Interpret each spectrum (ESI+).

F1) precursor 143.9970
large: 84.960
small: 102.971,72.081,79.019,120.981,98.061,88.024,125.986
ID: Probably not a sample metabolite as such: calcium adduct ion, CaC3H6NO3+. Confidence 0.58. Observed at 26 s.

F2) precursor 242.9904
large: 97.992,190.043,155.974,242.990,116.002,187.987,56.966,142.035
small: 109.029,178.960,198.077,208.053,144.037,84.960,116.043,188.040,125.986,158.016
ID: Ion formula probably C7H8KO7+. Another ion of the same compound would help confirm this. Some main peaks are unassigned, so the spectrum may be mixed. Observed at 56 s.

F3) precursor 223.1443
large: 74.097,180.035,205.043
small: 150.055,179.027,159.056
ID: Ion formula probably C12H19N2O2+. This scan alone may not settle the call. Confidence 0.74. Observed at 81 s.
Fragment ions: 150.055: C8H8NO2+; 74.097: C4H12N+

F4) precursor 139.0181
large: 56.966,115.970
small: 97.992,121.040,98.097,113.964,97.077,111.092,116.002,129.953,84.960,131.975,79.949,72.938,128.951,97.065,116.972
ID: No confident match or formula. Observed at 99 s.

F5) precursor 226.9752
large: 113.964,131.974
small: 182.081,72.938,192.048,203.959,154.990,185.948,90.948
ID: Likely inorganic or metal-containing ion. Confidence 0.80. Observed at 103 s.

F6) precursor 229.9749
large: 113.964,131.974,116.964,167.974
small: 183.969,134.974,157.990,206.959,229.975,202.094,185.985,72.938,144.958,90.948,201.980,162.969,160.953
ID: Likely inorganic or metal-containing ion. Confidence 0.80. Observed at 63 s.

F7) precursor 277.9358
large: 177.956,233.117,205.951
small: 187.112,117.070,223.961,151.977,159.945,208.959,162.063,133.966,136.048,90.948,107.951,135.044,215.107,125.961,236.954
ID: Likely inorganic or metal-containing ion. Confidence 0.65. Observed at 64 s.

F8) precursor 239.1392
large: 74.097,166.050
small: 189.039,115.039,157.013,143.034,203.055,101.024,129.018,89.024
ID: By mass alone: 115.039 C5H7O3+. Observed at 68 s.

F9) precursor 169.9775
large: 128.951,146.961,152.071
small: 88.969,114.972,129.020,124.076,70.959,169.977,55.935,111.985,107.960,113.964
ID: Likely inorganic or metal-containing ion. Confidence 0.80. Observed at 79 s.

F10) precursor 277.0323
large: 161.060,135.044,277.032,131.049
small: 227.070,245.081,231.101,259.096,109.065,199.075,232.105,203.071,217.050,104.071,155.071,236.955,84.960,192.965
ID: Ion formula C8H14KO8+; adduct and structure open. Another ion of the same compound would help confirm this. Observed at 56 s.

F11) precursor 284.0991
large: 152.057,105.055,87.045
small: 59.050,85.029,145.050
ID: Tentatively Guanosine, Nc1nc2c(ncn2C2OC(CO)C(O)C2O)c(=O)[nH]1 or a related isomer (C10H13N5O5, [M+H]+). Class: Purine nucleosides. Confidence 0.54. Observed at 81 s.
Possible structures for C10H13N5O5 [M+H]+ (probability): Guanosine, Nc1nc2c(ncn2C2OC(CO)C(O)C2O)c(=O)[nH]1 (0.15); O=c1[nH]c(NC2OCC(O)C(O)C2O)nc2nc[nH]c12 (0.04); Crotonoside, Nc1nc(O)nc2c1ncn2C1OC(CO)C(O)C1O (0.03); other (0.78)
Fragment ions: 152.057: C5H6N5O+; 105.055: C4H9O3+; 87.045: C4H7O2+; 59.050: C3H7O+

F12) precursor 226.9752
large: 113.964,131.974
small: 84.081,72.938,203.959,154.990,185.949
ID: Likely inorganic or metal-containing ion. Confidence 0.80. Observed at 73 s.

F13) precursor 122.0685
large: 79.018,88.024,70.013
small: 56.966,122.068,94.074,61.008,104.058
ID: Ion formula probably C8H9O+. What was isolated is the M+1 isotope of that ion. Confidence 0.55. Observed at 73 s.

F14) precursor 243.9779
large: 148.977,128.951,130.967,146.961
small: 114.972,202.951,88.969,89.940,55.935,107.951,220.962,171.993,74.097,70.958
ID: Likely inorganic or metal-containing ion. Confidence 0.80. Observed at 116 s.

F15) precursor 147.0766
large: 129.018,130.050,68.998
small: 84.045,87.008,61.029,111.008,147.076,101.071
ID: Likely Glutamine, NC(=O)CCC(N)C(=O)O (C5H10N2O3, [M+H]+). Some main peaks are unassigned, so the spectrum may be mixed. Observed at 65 s.

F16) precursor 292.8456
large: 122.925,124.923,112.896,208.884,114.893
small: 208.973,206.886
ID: Likely inorganic or metal-containing ion. Confidence 0.80. Observed at 46 s.

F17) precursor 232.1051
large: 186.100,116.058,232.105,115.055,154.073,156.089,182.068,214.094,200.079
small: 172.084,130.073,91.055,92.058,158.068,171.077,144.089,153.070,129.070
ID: Ion formula C14H15O3+; adduct and structure open. What was isolated is the M+1 isotope of that ion. Observed at 122 s.

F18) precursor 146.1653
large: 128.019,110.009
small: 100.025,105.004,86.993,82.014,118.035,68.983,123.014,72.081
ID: Ion formula C7H20N3+; adduct and structure open. Some main peaks are unassigned, so the spectrum may be mixed. Observed at 40 s.

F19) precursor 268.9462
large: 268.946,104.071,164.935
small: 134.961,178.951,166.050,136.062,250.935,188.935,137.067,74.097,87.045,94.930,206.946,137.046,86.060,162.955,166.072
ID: Mass differences fit H2O to 250.935. Observed at 50 s.

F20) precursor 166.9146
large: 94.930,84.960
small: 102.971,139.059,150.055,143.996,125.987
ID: Likely inorganic or metal-containing ion. Confidence 0.80. Observed at 54 s.

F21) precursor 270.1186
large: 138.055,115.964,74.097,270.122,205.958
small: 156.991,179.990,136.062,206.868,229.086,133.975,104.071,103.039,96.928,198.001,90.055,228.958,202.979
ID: By mass alone: 136.062 C5H6N5+, 103.039 C4H7O3+, 90.055 C3H8NO2+. Observed at 54 s.

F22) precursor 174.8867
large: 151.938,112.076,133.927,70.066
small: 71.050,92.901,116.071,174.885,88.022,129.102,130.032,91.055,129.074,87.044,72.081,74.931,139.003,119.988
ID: No annotation. Observed at 55 s.

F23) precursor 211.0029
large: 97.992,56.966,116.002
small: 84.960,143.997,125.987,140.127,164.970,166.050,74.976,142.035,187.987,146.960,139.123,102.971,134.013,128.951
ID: Probably not a sample metabolite as such: calcium adduct ion, CaC6H7N2O4+. Confidence 0.51. Observed at 59 s.

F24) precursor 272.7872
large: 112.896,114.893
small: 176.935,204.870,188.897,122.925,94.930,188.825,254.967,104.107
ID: Likely inorganic or metal-containing ion. Confidence 0.80. Observed at 47 s.

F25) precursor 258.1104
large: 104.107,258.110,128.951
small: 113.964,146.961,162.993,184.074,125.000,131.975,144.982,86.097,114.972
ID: Ion formula probably C8H21NO6P+. This scan alone may not settle the call. Confidence 0.89. Observed at 53 s.
Fragment ions: 258.110: C8H21NO6P+ precursor; 184.074: C5H15NO4P+; 125.000: C2H6O4P+; 104.107: C5H14NO+

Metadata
Sample origin: Piper auritum
Instrument: Q Exactive
This injection: material: stem
Project: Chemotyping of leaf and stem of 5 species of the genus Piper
